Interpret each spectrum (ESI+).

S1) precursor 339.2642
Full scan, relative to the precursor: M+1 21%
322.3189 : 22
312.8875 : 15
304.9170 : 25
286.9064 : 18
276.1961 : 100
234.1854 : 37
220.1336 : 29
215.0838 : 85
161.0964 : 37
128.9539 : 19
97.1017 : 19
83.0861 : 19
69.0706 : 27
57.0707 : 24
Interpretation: Small ions: 97.1017 C7H13+, 83.0861 C6H11+. RT 12.9 min. CE 35.

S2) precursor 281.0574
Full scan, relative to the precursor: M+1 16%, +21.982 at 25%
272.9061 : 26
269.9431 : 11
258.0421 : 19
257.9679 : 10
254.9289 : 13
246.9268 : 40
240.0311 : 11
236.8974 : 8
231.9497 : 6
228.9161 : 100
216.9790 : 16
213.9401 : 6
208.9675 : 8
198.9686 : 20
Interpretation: Likely inorganic or metal-containing ion. Confidence 0.65. RT 12.9 min. CE 35.

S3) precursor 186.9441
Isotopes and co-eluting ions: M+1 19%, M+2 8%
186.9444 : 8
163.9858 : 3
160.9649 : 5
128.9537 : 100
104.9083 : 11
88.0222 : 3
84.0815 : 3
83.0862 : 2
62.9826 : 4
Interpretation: Likely inorganic or metal-containing ion. Confidence 0.80. RT 12.8 min. CE 35.

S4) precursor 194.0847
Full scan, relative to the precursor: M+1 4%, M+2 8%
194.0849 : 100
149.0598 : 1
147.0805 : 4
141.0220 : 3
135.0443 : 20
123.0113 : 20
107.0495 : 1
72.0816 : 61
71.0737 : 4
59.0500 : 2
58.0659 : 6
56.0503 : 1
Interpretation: Best ion formula, uncertain: C7H16NO3S+. Confidence 0.77. RT 12.6 min. CE 35.
Peak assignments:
58.0659 C3H8N+ (C4H8O3S lost)
72.0816 C4H10N+ (C3H6O3S lost)
123.0113 C3H7O3S+ (C4H9N lost)
194.0849 C7H16NO3S+ (precursor)

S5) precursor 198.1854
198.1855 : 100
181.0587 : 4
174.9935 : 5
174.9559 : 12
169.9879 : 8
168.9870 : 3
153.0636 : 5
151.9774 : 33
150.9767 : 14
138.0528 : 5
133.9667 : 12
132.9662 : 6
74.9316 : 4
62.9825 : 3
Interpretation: Likely inorganic or metal-containing ion. Confidence 0.80. The spectrum may be mixed. RT 12.6 min. CE 35.

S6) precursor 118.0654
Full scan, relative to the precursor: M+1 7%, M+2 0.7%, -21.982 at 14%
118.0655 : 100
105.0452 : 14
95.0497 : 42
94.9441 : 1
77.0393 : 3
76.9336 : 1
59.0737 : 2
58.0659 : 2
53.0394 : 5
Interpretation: Best ion formula, uncertain: C8H8N+. RT 12.7 min. CE 35.

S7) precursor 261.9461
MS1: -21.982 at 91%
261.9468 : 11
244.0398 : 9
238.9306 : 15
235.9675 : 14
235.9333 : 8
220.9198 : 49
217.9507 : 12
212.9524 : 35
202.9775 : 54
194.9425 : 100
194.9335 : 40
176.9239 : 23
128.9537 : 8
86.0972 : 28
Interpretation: Likely inorganic or metal-containing ion. Confidence 0.80. RT 12.7 min. CE 35.

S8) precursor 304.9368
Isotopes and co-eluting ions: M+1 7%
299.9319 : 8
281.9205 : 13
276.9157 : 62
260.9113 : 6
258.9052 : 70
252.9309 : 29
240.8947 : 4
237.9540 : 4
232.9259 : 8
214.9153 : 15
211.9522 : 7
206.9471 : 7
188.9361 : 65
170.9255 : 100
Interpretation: Likely inorganic or metal-containing ion. Confidence 0.80. RT 13.0 min. CE 35.

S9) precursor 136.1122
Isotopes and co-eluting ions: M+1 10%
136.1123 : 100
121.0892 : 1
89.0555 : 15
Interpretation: Best ion formula, uncertain: C9H14N+. RT 12.7 min. CE 35.

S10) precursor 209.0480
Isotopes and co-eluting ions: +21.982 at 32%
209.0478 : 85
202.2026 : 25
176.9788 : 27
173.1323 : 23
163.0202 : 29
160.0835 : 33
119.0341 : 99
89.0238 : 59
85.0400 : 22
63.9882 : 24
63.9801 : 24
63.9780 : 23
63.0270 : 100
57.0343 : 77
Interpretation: Best ion formula, uncertain: C7H13O5S+. This scan alone may not settle the call. Confidence 0.84. RT 12.9 min. CE 35.
Chance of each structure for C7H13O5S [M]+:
C[S+](C)CC(C(=O)O)C(O)C(=O)O (in silico) (0.07)
C[S+](C)CC(O)C(O)C(=O)C(=O)O (in silico) (0.05)
not listed (0.88)
Peak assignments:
57.0343 C3H5O+ (C4H8O4S lost)
63.0270 C2H7S+ (C5H6O5 lost)
89.0238 C3H5O3+ (C4H8O2S lost)
119.0341 C4H7O4+ (C3H6OS lost)
209.0478 C7H13O5S+ (precursor)

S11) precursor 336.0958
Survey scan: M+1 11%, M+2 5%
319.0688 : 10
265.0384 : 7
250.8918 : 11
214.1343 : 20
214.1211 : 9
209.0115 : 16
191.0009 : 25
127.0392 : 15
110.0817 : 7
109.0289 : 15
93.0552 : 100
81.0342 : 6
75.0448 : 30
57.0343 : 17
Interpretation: Tentatively O=S(=O)(O)CC1OC(OCC(O)CO)C(O)C(O)C1O or a related isomer (C9H18O10S, [M+NH4]+). Likely class: Glycerolipids. Confidence 0.66. RT 12.7 min. CE 35.
Chance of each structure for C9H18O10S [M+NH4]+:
O=S(=O)(O)CC1OC(OCC(O)CO)C(O)C(O)C1O (0.66)
O=S(=O)(O)CC1OC(OC(CO)CO)C(O)C(O)C1O (0.09)
not listed (0.25)
Peak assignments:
57.0343 C3H5O+
75.0448 C3H7O2+
81.0342 C5H5O+
93.0552 C3H9O3+
109.0289 C6H5O2+
127.0392 C6H7O3+
191.0009 C6H7O5S+ (C3H15NO5 lost)
209.0115 C6H9O6S+ (C3H13NO4 lost)
265.0384 C9H13O7S+ (H9NO3 lost)

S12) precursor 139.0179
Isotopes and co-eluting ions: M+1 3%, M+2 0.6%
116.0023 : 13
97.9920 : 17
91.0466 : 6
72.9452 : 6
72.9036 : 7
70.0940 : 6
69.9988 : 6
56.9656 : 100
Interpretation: Reads as calcium adduct ion (CaC4H7N2O+). This scan alone may not settle the call. Confidence 0.91. RT 12.5 min. CE 35.

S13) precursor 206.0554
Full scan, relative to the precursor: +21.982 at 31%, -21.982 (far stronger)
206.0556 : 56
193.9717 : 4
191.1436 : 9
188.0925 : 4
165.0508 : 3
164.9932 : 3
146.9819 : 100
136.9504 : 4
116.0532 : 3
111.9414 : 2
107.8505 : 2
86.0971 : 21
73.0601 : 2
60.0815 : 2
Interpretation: Tentatively Phosphocholine, C[N+](C)(C)CCOP(=O)([O-])O (C5H14NO4P, [M+Na]+). This scan alone may not settle the call. Confidence 0.59. RT 12.6 min. CE 35.
Chance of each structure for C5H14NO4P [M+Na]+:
Phosphocholine, C[N+](C)(C)CCOP(=O)([O-])O (0.59)
not listed (0.41)
Peak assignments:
86.0971 C5H12N+ (H2NaO4P lost)
146.9819 C2H5NaO4P+ (C3H9N lost)
206.0556 C5H14NNaO4P+ (precursor)

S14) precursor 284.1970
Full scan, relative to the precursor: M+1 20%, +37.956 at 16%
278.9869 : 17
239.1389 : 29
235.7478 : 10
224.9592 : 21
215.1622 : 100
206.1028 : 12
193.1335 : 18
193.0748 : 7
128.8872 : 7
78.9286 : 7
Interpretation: Likely inorganic or metal-containing ion. This scan alone may not settle the call. Confidence 0.78. RT 12.6 min. CE 35.

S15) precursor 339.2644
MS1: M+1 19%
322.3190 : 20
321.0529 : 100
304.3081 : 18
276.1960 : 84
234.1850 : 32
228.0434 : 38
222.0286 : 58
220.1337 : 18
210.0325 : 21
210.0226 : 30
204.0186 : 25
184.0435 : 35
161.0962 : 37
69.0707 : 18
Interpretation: Small ions: 161.0962 C11H13O+. RT 12.5 min. CE 35.

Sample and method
Mass spectrometer: Q Exactive
Run details: treatment: 13C7,15N-labelled homarine; method: HILIC positive mode DDA; dose: 90 nM; latitude and longitude as deposited: 48.15 N, 123.01 W; material: marine particulate matter on filter; setting: Puget Sound seawater, 8 m depth, summer; time: 12 hours
Project: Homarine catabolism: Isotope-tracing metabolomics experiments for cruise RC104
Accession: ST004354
